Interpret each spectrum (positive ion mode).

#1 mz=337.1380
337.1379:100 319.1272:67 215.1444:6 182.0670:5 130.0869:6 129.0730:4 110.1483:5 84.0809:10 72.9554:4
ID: Losses from the precursor: H2O to 319.1272. Low-mass fragments fit 130.0869 C6H12NO2+, 84.0809 C5H10N+. No formula scored well. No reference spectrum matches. RT 0.4 min.

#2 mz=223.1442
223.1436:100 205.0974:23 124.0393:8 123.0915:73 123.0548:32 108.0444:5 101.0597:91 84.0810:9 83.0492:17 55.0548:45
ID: Best ion formula, uncertain: C12H19N2O2+. (p = 0.64). RT 0.4 min.

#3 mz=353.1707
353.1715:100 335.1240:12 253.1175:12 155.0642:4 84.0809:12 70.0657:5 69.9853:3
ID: Best ion formula, uncertain: C17H25N2O6+. (p = 0.56). RT 0.4 min.
Structure candidates for C17H24N2O6 [M+H]+, most likely first: COc1ccc([N+](=O)[O-])cc1OCC1CCCN1C(=O)OC(C)(C)C: 0.16; COc1cc(OCC2CCCN2C(=O)OC(C)(C)C)ccc1[N+](=O)[O-]: 0.06; CC(C)(C)OC(=O)NC(CCNC(=O)OCc1ccccc1)C(=O)O: 0.03; COc1cc([N+](=O)[O-])ccc1OC1CCN(C(=O)OC(C)(C)C)CC1: 0.03; other: 0.72

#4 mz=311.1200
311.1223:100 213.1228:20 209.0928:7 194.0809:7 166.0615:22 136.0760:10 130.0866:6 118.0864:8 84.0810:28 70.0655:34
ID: Low-mass fragments fit 136.0760 C8H10NO+, 130.0866 C6H12NO2+, 118.0864 C5H12NO2+, 84.0810 C5H10N+, 70.0655 C4H8N+. No formula scored well. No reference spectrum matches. RT 0.4 min.

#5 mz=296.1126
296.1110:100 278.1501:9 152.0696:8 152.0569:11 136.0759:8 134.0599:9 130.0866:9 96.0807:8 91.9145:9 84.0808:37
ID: Losses from the precursor: C6H10O5 to 134.0599. Low-mass fragments fit 136.0759 C8H10NO+, 130.0866 C6H12NO2+, 96.0807 C6H10N+, 84.0808 C5H10N+. No formula scored well. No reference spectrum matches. RT 0.4 min.

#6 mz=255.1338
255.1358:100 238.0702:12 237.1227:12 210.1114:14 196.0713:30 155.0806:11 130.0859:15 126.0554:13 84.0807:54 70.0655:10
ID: Losses from the precursor: H2O to 237.1227. Low-mass fragments fit 130.0859 C6H12NO2+, 126.0554 C6H8NO2+, 84.0807 C5H10N+, 70.0655 C4H8N+. No formula scored well. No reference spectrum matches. RT 0.5 min.

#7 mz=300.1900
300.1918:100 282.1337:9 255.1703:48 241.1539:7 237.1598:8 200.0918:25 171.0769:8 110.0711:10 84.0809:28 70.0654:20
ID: Low-mass fragments fit 110.0711 C5H8N3+, 84.0809 C5H10N+, 70.0654 C4H8N+. No formula scored well. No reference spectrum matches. RT 0.5 min.

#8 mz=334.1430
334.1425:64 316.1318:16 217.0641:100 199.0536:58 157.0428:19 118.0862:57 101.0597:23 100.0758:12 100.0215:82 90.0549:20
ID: Losses from the precursor: H2O to 316.1318. Low-mass fragments fit 118.0862 C5H12NO2+, 101.0597 C5H9O2+, 100.0758 C5H10NO+, 90.0549 C3H8NO2+. Candidate ion formulas, none certain: C13H24N3O5S+ (98% of fragment height). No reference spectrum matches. RT 0.5 min.

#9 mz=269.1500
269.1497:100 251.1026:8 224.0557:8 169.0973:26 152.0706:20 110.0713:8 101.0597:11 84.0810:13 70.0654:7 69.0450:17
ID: Best ion formula, uncertain: C13H21N2O4+. This spectrum alone may not be enough to confirm it. (p = 0.53). RT 0.5 min.

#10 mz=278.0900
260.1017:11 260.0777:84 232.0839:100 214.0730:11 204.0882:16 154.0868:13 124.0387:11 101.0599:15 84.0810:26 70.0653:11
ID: Losses from the precursor: CH2O2 to 232.0839. Low-mass fragments fit 154.0868 C8H12NO2+, 101.0599 C5H9O2+, 84.0810 C5H10N+, 70.0653 C4H8N+. No formula scored well. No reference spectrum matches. RT 0.5 min.

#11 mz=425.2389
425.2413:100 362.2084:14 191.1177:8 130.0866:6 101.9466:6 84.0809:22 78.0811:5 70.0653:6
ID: The ion is C20H33N4O6+. Likely class: Carboxylic acids and derivatives. This scan alone may not settle the call. (p = 0.90). RT 0.5 min.

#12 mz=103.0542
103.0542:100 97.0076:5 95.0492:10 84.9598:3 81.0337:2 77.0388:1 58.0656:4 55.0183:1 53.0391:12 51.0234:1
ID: The ion is C8H7+. This scan alone may not settle the call. RT 0.5 min.

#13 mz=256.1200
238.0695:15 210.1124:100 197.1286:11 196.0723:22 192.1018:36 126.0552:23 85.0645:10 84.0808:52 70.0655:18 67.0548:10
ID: Low-mass fragments fit 126.0552 C6H8NO2+, 85.0645 C5H9O+, 84.0808 C5H10N+, 70.0655 C4H8N+, 67.0548 C5H7+. No formula scored well. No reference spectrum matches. RT 0.5 min.

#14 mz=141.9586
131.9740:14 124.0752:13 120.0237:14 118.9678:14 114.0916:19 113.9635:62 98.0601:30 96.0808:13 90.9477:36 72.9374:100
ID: Reads as iron adduct ion (FeC3H4NO2+). (p = 0.90). RT 0.5 min.

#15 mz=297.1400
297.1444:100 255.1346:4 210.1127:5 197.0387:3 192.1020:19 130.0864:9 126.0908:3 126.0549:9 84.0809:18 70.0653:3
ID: Low-mass fragments fit 130.0864 C6H12NO2+, 84.0809 C5H10N+, 70.0653 C4H8N+. No formula scored well. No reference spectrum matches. RT 0.5 min.

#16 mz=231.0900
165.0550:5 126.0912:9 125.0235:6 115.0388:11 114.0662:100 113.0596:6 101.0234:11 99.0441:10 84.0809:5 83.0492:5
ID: Low-mass fragments fit 126.0912 C7H12NO+, 114.0662 C4H8N3O+, 113.0596 C6H9O2+, 99.0441 C5H7O2+. No formula scored well. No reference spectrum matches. RT 0.5 min.

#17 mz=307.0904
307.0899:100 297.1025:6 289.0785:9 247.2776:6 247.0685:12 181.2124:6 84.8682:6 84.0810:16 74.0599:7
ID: Losses from the precursor: C2H4O2 to 247.0685. Best ion formula, uncertain: C12H16N2NaO6+. This scan alone may not settle the call. (p = 0.69). RT 0.5 min.

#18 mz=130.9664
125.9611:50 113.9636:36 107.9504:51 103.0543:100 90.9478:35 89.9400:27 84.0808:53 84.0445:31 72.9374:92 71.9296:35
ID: Reads as iron adduct ion (FeC2H5NO2+). (p = 0.97). RT 0.6 min.

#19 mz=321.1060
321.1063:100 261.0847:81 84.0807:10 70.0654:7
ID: Losses from the precursor: C2H4O2 to 261.0847. Best ion formula, uncertain: C13H18N2NaO6+. This scan alone may not settle the call. (p = 0.82). RT 0.6 min.

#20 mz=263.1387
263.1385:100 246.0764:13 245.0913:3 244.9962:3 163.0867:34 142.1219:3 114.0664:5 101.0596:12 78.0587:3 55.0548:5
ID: Best ion formula, uncertain: C14H19N2O3+. This ion alone may not settle the call. (p = 0.83). RT 0.6 min.

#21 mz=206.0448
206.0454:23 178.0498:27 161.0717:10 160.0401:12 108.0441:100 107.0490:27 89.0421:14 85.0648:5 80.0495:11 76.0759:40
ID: Losses from the precursor: CO to 178.0498, CH2O2 to 160.0401. Best ion formula, uncertain: C10H8NO4+. (p = 0.88). RT 0.6 min.
Structure candidates for C10H7NO4 [M+H]+, most likely first: xanthurenic acid, O=C(O)c1cc(O)c2cccc(O)c2n1: 0.41; other: 0.59

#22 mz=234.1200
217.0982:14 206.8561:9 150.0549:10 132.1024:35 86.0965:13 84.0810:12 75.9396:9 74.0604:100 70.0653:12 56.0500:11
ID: Low-mass fragments fit 132.1024 C6H14NO2+, 86.0965 C5H12N+, 84.0810 C5H10N+, 74.0604 C3H8NO+, 70.0653 C4H8N+, 56.0500 C3H6N+. No formula scored well. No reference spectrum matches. RT 0.6 min.

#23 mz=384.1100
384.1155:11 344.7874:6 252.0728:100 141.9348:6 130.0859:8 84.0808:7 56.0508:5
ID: Low-mass fragments fit 130.0859 C6H12NO2+, 84.0808 C5H10N+. No formula scored well. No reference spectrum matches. RT 0.6 min.

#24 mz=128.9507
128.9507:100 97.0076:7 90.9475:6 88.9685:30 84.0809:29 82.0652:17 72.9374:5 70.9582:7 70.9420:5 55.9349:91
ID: Likely inorganic or metal-containing ion. (p = 0.80). RT 0.6 min.

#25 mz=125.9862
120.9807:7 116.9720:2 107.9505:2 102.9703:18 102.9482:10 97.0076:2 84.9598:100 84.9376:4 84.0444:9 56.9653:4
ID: Reads as calcium adduct ion (CaC3H4NO2+). (p = 0.65). RT 0.7 min.

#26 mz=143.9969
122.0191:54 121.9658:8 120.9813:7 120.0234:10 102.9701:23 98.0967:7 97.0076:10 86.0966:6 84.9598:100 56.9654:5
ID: Likely inorganic or metal-containing ion. This scan alone may not settle the call. (p = 0.78). RT 0.7 min.

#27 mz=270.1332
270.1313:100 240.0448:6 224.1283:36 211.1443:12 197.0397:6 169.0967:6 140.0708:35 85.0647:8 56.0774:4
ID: Losses from the precursor: CH2O2 to 224.1283. Low-mass fragments fit 140.0708 C7H10NO2+, 85.0647 C5H9O+. No formula scored well. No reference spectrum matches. RT 0.7 min.

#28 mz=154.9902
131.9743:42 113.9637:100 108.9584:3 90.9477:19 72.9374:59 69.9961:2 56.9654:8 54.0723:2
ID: Likely inorganic or metal-containing ion. (p = 0.80). RT 0.7 min.

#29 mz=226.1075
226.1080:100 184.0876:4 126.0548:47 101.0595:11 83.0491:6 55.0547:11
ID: Ion C11H16NO4+, likely [M+H]+ of C11H15NO4; structure open. This scan alone may not settle the call. (p = 0.83). RT 0.9 min.
Structure candidates for C11H15NO4 [M+H]+, most likely first: 5-(3-hydroxy-2-methyl-4-oxo-1-pyridinyl)pentanoic acid, Cc1c(O)c(=O)ccn1CCCCC(=O)O: 0.08; Cc1cc(O)cc(=O)n1CCCCC(=O)O (in silico): 0.04; other: 0.88

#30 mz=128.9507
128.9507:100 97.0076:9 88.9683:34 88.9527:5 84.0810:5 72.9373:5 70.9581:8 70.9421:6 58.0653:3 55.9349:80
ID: Likely inorganic or metal-containing ion. (p = 0.80). RT 1.1 min.

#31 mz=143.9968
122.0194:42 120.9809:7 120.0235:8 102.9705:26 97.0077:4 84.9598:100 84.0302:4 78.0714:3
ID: Likely inorganic or metal-containing ion. This scan alone may not settle the call. (p = 0.78). RT 1.3 min.

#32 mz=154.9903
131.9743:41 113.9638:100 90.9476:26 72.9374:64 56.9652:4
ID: Likely inorganic or metal-containing ion. (p = 0.80). RT 1.3 min.

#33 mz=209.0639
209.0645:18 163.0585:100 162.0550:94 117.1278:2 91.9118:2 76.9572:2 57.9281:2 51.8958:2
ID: Losses from the precursor: CH2O2 to 163.0585. The ion is C10H10NO4+. What was isolated is the M+1 isotope of that ion. RT 1.5 min.

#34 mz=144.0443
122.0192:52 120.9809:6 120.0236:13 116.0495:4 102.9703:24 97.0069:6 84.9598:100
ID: Best ion formula, uncertain: C9H6NO+. This scan alone may not settle the call. Much of the strong signal is not assigned to this ion. RT 1.5 min.

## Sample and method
Species: Mus musculus
Acquired on: Q Exactive
Study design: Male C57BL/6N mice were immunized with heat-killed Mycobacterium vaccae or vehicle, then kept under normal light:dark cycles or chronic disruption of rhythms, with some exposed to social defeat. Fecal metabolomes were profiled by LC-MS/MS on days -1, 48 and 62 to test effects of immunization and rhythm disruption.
Material: feces
Latitude and longitude as deposited: 40.10 N, 107.25 W
Time: day 62
Strain: C57BL/6N
Treatment: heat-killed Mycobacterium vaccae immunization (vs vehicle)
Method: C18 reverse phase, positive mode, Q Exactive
Setting: normal light:dark cycle
Social defeat: SD
Dataset: ONR Primary - Stool
